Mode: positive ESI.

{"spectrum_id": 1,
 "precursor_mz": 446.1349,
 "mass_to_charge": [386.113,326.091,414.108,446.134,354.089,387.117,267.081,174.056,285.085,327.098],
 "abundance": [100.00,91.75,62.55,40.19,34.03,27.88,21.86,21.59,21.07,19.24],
 "assignment": ["C22H16N3O4+ (loss of C2H4O2)","C20H12N3O2+","C23H16N3O5+ (loss of CH4O)","C24H20N3O6+ (precursor)","C21H12N3O3+ (loss of C3H8O3)","","C20H11O+","C10H8NO2+","C15H13N2O4+","C17H15N2O5+"]}
Annotation: Tentative composition C24H20N3O6+. (p = 0.62). Observed at 3.8 min.
Ranked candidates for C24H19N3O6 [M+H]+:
COC(=O)C(=O)c1c(C(=O)OC)nc2[nH]n(-c3ccccc3)c(=O)c2c1Cc1ccccc1, p=20%
Lycogarbin-A, COC(=O)c1[nH]c(C(=O)OC)c(-c2c[nH]c3ccc(O)cc23)c1-c1c[nH]c2ccc(O)cc12, p=9%
none of these, p=71%

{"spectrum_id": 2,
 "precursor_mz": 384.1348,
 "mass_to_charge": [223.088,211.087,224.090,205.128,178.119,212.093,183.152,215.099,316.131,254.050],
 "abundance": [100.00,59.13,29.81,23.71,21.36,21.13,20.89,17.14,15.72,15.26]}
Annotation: Unassigned. Observed at 3.9 min.

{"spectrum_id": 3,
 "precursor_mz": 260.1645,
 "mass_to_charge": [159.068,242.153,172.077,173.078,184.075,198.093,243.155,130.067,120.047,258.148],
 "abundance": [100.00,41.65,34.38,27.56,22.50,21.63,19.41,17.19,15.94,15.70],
 "assignment": ["","C16H20NO+ (loss of H2O)","C11H10NO+ (loss of C5H12O)","","","","","","",""]}
Annotation: Ion C16H22NO2+, likely [M+H]+ of C16H21NO2; structure open. (p = 0.82). Observed at 4.5 min.
Ranked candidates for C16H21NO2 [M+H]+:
2-(7-hydroxyheptyl)-1H-quinolin-4-one, O=c1cc(CCCCCCCO)[nH]c2ccccc12, p=14%
none of these, p=86%

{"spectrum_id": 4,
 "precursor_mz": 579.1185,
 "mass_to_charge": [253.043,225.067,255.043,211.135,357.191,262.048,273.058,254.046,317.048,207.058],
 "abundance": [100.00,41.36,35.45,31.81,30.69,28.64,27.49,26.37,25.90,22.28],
 "assignment": ["","","","","","","C15H13O3S+","","","C10H11N2OS+"]}
Annotation: Tentative composition C27H23N4O9S+. A better scan would help confirm this. (p = 0.74). Observed at 4.9 min.

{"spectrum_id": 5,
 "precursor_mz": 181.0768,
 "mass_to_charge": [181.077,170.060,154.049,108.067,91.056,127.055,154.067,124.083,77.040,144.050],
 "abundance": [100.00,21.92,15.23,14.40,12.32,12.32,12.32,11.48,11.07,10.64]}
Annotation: Tentative composition C12H9N2+. A better scan would help confirm this. Observed at 5.0 min.

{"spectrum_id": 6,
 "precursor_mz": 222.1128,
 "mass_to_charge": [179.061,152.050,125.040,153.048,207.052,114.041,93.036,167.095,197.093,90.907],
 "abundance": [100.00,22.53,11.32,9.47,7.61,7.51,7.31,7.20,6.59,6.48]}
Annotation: Ion C12H16NO3+, likely [M+H]+ of C12H15NO3; structure open. Some main peaks are unassigned, so the spectrum may be mixed. Observed at 5.2 min.

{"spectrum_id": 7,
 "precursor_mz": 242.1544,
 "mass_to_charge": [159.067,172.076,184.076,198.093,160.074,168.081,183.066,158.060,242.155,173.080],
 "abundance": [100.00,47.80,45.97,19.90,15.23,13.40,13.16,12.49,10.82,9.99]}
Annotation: Formula candidates: C16H20NO+, score 0.91. If right, neutral C16H19NO, [M+H]+. If C16H20NO+: peaks explained: 184.076 C12H10NO+, 172.076 C11H10NO+, 168.081 C12H10N+, 158.060 C10H8NO+. Observed at 5.3 min.

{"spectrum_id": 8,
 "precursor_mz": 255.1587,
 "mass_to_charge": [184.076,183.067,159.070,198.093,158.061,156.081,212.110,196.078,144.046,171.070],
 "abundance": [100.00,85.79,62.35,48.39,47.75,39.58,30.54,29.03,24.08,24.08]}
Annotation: Fragments with one fitting formula: 156.081 C11H10N+. Observed at 5.3 min.

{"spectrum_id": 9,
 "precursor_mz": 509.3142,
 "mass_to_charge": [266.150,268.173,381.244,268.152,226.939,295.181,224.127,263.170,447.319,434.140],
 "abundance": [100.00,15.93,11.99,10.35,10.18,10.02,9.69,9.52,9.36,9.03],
 "assignment": ["C16H21NNaO+","","","","","C19H23N2O+","","","",""]}
Annotation: Likely HHQ, CCCCCCCc1cc(=O)c2ccccc2[nH]1 (C16H21NO, [2M+Na]+). Another ion of the same compound would help confirm this. (p = 0.85). Observed at 5.4 min.

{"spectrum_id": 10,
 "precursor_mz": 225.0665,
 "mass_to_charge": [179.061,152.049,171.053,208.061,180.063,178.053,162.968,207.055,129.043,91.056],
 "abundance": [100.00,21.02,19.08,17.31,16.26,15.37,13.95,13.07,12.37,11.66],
 "assignment": ["C12H7N2+ (loss of CH2O2)","C11H6N+ (loss of C2H3NO2)","","","","","","C13H7N2O+ (loss of H2O)","",""]}
Annotation: Tentatively phenazine-1-carboxylic acid, O=C(O)c1cccc2nc3ccccc3nc12 (C13H8N2O2, [M+H]+). (p = 0.61). Observed at 5.8 min.
Ranked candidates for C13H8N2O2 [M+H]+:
phenazine-1-carboxylic acid, O=C(O)c1cccc2nc3ccccc3nc12, p=61%
phenazine-2-carboxylic acid, O=C(O)c1ccc2nc3ccccc3nc2c1, p=5%
benzo[c]cinnoline-4-carboxylic acid, O=C(O)c1cccc2c1nnc1ccccc12, p=4%
none of these, p=30%

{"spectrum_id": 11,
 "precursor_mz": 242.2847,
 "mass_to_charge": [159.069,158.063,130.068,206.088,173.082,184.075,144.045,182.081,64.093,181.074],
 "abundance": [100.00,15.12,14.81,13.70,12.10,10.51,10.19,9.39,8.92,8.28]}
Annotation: Composition C16H36N+; not identified further. Some main peaks are unassigned, so the spectrum may be mixed. Observed at 5.8 min.

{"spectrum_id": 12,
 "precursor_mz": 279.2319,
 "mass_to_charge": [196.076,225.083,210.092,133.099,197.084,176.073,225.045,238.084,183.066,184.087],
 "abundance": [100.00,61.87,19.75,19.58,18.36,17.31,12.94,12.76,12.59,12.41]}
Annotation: Tentative composition C18H31O2+. A better scan would help confirm this. Some main peaks are unassigned, so the spectrum may be mixed. Observed at 6.0 min.

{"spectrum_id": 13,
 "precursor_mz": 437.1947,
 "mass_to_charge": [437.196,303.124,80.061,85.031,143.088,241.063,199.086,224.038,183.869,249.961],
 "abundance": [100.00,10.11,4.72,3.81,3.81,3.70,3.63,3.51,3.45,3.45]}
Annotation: Tentative composition C24H30NaO6+. A better scan would help confirm this. Observed at 6.1 min.

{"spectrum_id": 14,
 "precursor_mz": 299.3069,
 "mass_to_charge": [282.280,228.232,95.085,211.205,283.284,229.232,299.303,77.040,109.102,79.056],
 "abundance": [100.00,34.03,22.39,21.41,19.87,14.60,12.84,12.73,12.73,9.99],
 "assignment": ["C18H36NO+ (loss of NH3)","C14H30NO+ (loss of C4H9N)","C7H11+","C14H27O+ (loss of C4H12N2)","","","C18H39N2O+ (precursor)","","C8H13+",""]}
Annotation: Tentatively N-(4-aminobutyl)tetradecanamide, CCCCCCCCCCCCCC(=O)NCCCCN or a related isomer (C18H38N2O, [M+H]+). (p = 0.58). Observed at 6.1 min.
Ranked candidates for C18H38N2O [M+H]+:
N-(4-aminobutyl)tetradecanamide, CCCCCCCCCCCCCC(=O)NCCCCN, p=21%
none of these, p=79%

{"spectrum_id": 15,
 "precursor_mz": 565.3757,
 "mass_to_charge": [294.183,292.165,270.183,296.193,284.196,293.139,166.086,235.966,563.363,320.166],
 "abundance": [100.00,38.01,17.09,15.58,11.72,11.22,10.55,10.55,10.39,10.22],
 "assignment": ["","C18H23NNaO+","C16H25NNaO+","","","","C9H12NO2+","","","C21H22NO2+"]}
Annotation: Tentative composition C36H50N2NaO2+. Another ion of the same compound would help confirm this. (p = 0.81). Observed at 6.3 min.

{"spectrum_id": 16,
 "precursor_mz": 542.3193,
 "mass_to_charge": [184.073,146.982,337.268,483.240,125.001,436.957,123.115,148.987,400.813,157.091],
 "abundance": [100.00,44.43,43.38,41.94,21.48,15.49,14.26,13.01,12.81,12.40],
 "assignment": ["","C2H5NaO4P+","","","","","","","",""]}
Annotation: Tentative composition C26H50NNaO7P+. Class: Glycerophospholipids. A better scan would help confirm this. (p = 0.87). Observed at 6.4 min.

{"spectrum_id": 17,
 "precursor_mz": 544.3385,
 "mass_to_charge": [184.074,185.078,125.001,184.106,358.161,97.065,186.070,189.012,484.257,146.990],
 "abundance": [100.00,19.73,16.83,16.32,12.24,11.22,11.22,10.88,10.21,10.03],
 "assignment": ["","","C2H6O4P+","","","C6H9O+","","","",""]}
Annotation: A weak lead: LPC 20:4, C28H50NO7P, [M+H]+. A better scan would help confirm this. (p = 0.60). Observed at 6.5 min.

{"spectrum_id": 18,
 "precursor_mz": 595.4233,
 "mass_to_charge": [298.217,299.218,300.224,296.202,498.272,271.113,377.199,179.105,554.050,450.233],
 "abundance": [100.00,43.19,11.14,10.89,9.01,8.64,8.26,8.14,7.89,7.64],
 "assignment": ["C20H28NO+","","","C20H26NO+","","C20H15O+","","","",""]}
Annotation: Tentative composition C40H55N2O2+. A better scan would help confirm this. (p = 0.79). Observed at 6.6 min.

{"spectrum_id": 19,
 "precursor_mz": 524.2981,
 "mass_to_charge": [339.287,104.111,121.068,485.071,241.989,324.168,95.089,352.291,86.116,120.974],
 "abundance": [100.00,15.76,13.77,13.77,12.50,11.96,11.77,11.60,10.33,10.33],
 "assignment": ["C21H39O3+","","","","","","","","",""]}
Annotation: Tentative composition C24H47NO9P+. (p = 0.78). Observed at 6.6 min.

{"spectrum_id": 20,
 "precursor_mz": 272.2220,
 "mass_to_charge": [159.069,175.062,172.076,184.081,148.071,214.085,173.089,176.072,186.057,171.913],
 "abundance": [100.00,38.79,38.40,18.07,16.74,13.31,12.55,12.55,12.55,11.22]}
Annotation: Tentative composition C15H30NO3+. Some main peaks are unassigned, so the spectrum may be mixed. Observed at 6.8 min.

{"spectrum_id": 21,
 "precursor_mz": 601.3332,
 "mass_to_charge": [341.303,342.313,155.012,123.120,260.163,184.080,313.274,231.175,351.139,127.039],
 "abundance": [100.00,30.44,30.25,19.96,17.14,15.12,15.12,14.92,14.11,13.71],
 "assignment": ["C21H41O3+","","","","","","C19H37O3+","C16H23O+","C11H28O10P+","C6H7O3+"]}
Annotation: Tentative composition C27H54O12P+. (p = 0.59). Observed at 7.1 min.

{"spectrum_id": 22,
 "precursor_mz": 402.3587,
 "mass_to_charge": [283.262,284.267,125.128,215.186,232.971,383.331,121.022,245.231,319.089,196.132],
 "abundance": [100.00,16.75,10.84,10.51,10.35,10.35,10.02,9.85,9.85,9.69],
 "assignment": ["C18H35O2+","","","","","","","","","C11H18NO2+"]}
Annotation: Tentative composition C23H48NO4+. (p = 0.60). Observed at 7.3 min.

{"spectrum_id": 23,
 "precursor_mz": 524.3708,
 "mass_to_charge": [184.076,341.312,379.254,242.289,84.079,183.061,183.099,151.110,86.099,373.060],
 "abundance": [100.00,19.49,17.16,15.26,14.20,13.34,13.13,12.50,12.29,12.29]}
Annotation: Tentative composition C26H55NO7P+. Observed at 7.3 min.

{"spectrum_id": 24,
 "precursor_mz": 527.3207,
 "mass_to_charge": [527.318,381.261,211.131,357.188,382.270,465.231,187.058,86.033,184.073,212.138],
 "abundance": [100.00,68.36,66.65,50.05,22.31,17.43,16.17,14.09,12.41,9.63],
 "assignment": ["C26H48NaO9+ (precursor)","C20H38NaO5+","C10H20NaO3+","","","","C6H12NaO5+","","",""]}
Annotation: Likely Rha-C10-C10, CCCCCCCC(CC(=O)O)OC(=O)CC(CCCCCCC)OC1OC(C)C(O)C(O)C1O or a close isomer (C26H48O9, [M+Na]+). (p = 0.70). Observed at 7.3 min.
Ranked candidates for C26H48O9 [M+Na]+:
Rha-C10-C10, CCCCCCCC(CC(=O)O)OC(=O)CC(CCCCCCC)OC1OC(C)C(O)C(O)C1O, p=43%
CC1OC(OCCCCCCCCCC(=O)OCCCCCCCCCC(=O)O)C(O)C(O)C1O, p=8%
CCCCCCCCC(OC(=O)CC(CCCCCCC)OC1OC(C)C(O)C(O)C1O)C(=O)O, p=4%
none of these, p=45%

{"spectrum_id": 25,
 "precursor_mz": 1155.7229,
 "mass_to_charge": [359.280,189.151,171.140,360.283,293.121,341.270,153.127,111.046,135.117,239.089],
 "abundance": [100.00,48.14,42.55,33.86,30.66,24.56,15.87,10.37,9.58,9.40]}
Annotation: Fragments with one fitting formula: 135.117 C10H15+. Observed at 7.5 min.

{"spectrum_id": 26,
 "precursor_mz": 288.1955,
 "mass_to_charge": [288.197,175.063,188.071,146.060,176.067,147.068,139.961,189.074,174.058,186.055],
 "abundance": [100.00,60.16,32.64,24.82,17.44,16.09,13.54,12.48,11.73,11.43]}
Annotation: Composition C18H26NO2+; not identified further. Observed at 7.5 min.

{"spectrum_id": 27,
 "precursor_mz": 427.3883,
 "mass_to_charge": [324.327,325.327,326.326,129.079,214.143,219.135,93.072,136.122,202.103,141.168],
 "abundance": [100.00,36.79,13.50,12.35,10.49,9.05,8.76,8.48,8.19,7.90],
 "assignment": ["C21H42NO+","","","","C11H20NO3+","","","","",""]}
Annotation: Ion C25H51N2O3+, likely [M+H]+ of C25H50N2O3; structure open. A better scan would help confirm this. (p = 0.85). Observed at 7.5 min.
Ranked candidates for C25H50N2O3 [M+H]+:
carboxymethyl-dimethyl-[3-(octadecanoylamino)propyl]azanium, CCCCCCCCCCCCCCCCCC(=O)NCCC[N+](C)(C)CC(=O)[O-], p=34%
CC(C)CCCCCCCCCCCCCCC(=O)NCCC[N+](C)(C)CC(=O)[O-], p=5%
none of these, p=61%

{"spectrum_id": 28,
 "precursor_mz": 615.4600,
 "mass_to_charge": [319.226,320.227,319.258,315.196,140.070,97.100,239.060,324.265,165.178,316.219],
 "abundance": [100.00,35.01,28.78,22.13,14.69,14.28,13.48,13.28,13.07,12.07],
 "assignment": ["","","C19H36NaO2+","","","C7H13+","","","",""]}
Annotation: Tentative composition C36H64NaO6+. The call may need more than this one scan. (p = 0.69). Observed at 7.6 min.

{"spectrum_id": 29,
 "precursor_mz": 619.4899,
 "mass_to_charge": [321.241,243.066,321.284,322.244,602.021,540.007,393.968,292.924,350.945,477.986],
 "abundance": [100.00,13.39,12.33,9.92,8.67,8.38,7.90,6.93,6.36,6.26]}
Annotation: Tentative composition C36H68NaO6+. A better scan would help confirm this. (p = 0.80). Observed at 7.8 min.

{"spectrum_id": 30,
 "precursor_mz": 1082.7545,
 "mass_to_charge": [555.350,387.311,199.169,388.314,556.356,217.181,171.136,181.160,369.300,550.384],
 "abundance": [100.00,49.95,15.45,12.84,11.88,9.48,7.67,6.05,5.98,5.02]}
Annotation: Composition C56H108NO18+; not identified further. Another ion of the same compound would help confirm this. Some main peaks are unassigned, so the spectrum may be mixed. Observed at 8.2 min.

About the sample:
Organism listed for the study: Homo sapiens
Instrument: maXis
Study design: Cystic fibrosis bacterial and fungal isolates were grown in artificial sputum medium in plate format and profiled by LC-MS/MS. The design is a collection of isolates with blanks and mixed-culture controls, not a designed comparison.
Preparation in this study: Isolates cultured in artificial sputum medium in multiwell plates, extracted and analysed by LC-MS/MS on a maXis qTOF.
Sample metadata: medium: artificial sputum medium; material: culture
Title: CF Strains ASM Media
